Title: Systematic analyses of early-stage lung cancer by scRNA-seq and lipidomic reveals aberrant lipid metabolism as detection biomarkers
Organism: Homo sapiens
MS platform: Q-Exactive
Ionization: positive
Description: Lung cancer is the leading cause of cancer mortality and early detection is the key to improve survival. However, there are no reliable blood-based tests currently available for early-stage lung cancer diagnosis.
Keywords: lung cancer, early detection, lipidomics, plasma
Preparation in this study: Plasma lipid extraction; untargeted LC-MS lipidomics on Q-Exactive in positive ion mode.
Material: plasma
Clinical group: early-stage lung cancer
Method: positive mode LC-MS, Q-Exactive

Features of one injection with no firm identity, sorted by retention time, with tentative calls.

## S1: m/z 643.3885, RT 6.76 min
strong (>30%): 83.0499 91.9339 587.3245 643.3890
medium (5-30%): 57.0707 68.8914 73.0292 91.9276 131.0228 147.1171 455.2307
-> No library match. Formula: undetermined. Fragments with one fitting formula: 147.1171 C11H15+, 83.0499 C5H7O+, 73.0292 C3H5O2+, 57.0707 C4H9+.

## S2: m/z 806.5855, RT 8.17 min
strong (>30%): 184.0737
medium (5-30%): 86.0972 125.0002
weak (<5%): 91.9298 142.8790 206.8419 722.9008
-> A weak lead: PC 35:1;O2, C43H84NO10P, [M+H]+.
Assigned peaks: 86.0972 C5H12N+ | 125.0002 C2H6O4P+ | 184.0737 C5H15NO4P+

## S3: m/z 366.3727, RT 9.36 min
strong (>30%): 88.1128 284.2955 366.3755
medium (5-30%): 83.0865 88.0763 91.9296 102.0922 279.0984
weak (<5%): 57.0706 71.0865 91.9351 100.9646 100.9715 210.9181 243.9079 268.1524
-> Ion C24H48NO+, likely [M+H]+ of C24H47NO; structure open.
Structure candidates for C24H47NO [M+H]+, most likely first: N-cyclohexyloctadecanamide, CCCCCCCCCCCCCCCCCC(=O)NC1CCCCC1, p=30% | amylamine-C19:1, CCCCCCCCC=CCCCCCCCCC(=O)NCCCCC, p=4% | something else, p=66%
Assigned peaks: 57.0706 C4H9+ | 83.0865 C6H11+ | 88.0763 C4H10NO+ | 88.1128 C5H14N+ | 102.0922 C5H12NO+ | 284.2955 C18H38NO+ (loss of C6H10) | 366.3755 precursor

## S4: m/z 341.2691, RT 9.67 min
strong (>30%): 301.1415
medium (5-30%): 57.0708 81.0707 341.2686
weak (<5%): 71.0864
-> Tentative composition C20H37O4+. The call may need more than this one scan. Some main peaks are unassigned, so the spectrum may be mixed.

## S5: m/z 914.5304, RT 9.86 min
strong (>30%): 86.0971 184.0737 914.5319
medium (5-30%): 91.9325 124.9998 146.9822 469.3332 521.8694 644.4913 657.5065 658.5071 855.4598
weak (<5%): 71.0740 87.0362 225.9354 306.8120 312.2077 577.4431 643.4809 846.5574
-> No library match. Formula: undetermined. Mass differences fit C3H9N to 855.4598. Fragments with one fitting formula: 86.0971 C5H12N+.

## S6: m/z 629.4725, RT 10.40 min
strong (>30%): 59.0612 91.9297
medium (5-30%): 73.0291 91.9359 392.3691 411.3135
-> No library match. Formula: undetermined. Fragments with one fitting formula: 73.0291 C3H5O2+, 59.0612 C2H7N2+.

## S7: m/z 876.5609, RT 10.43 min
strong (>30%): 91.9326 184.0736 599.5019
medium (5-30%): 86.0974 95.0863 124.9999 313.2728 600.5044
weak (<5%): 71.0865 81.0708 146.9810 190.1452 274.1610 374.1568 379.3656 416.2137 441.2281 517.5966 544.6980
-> Tentative composition C45H83NO13P+. This ion alone may not settle the call.
Assigned peaks: 86.0974 C5H12N+ | 95.0863 C7H11+ | 124.9999 C2H6O4P+ | 184.0736 C5H15NO4P+ | 190.1452 C9H20NO3+ | 274.1610 C20H20N+

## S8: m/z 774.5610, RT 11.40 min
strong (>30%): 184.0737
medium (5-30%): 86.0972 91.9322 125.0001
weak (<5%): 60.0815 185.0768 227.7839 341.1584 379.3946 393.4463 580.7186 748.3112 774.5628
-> Ion C42H81NO9P+, likely [M+H]+ of C42H80NO9P; structure open. Class: Glycerophospholipids.
Assigned peaks: 86.0972 C5H12N+ | 125.0001 C2H6O4P+ | 184.0737 C5H15NO4P+ | 774.5628 precursor

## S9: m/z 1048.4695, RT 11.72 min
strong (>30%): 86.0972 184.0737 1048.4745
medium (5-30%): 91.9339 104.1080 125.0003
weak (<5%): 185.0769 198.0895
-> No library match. Formula: undetermined. Fragments with one fitting formula: 104.1080 C5H14NO+, 86.0972 C5H12N+.

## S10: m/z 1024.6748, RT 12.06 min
strong (>30%): 184.0737 264.2689 520.5095
medium (5-30%): 86.0972 91.9330 125.0008 146.9822 252.2698 265.2722 282.2805 1006.6735
weak (<5%): 81.0710 82.0658 264.2949 521.5128 682.5779 844.6184 1007.6800
-> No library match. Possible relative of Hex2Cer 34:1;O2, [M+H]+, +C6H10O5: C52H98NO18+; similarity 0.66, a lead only. Formula: undetermined. Fragments with one fitting formula: 86.0972 C5H12N+.

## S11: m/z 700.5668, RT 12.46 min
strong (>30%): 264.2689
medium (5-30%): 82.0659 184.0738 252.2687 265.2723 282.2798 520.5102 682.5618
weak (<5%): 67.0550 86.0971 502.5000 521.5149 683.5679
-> Probably HexCer 34:1;O2, C40H77NO8, as [M+H]+.
Assigned peaks: 82.0659 C5H8N+ | 184.0738 C9H12O4+• | 252.2687 C17H34N+ | 264.2689 C18H34N+ | 282.2798 C18H36NO+ | 520.5102 C34H66NO2+ (loss of C6H12O6) | 682.5618 C40H76NO7+ (loss of H2O)

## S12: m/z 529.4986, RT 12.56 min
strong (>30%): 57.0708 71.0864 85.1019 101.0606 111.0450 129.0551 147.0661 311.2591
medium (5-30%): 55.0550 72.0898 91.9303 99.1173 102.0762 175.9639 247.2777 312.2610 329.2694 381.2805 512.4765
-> Ion C32H66NO4+, likely [M+NH4]+ of C32H62O4; structure open. The selected precursor is its M+1 isotope peak.

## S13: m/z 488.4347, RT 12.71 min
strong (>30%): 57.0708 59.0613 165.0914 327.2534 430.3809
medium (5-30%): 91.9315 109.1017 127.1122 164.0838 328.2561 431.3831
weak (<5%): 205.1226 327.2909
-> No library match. Formula: undetermined. Fragments with one fitting formula: 109.1017 C8H13+, 59.0613 C2H7N2+, 57.0708 C4H9+.

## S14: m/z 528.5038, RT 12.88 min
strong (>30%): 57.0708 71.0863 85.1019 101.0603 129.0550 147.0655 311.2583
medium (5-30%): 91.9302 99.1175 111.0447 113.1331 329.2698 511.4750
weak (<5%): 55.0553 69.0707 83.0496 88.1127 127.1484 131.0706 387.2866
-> Ion C32H66NO4+, likely [M+NH4]+ of C32H62O4; structure open. Class: Fatty Acyls.
Structure candidates for C32H62O4 [M+NH4]+, most likely first: bis(11-methyldodecyl) hexanedioate, CC(C)CCCCCCCCCCOC(=O)CCCCC(=O)OCCCCCCCCCCC(C)C, p=16% | ditridecyl hexanedioate, CCCCCCCCCCCCCOC(=O)CCCCC(=O)OCCCCCCCCCCCCC, p=12% | something else, p=72%
Assigned peaks: 55.0553 C4H7+ | 57.0708 C4H9+ | 71.0863 C5H11+ | 85.1019 C6H13+ | 99.1175 C7H15+ | 101.0603 C5H9O2+ | 111.0447 C6H7O2+ | 113.1331 C8H17+ | 129.0550 C6H9O3+ | 147.0655 C6H11O4+ | 329.2698 C19H37O4+ (loss of C13H29N) | 511.4750 C32H63O4+ (loss of NH3)

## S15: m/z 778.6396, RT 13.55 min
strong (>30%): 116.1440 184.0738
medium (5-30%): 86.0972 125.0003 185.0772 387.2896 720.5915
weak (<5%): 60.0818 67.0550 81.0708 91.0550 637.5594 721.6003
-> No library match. Formula: undetermined. Fragments with one fitting formula: 116.1440 C7H18N+, 86.0972 C5H12N+.
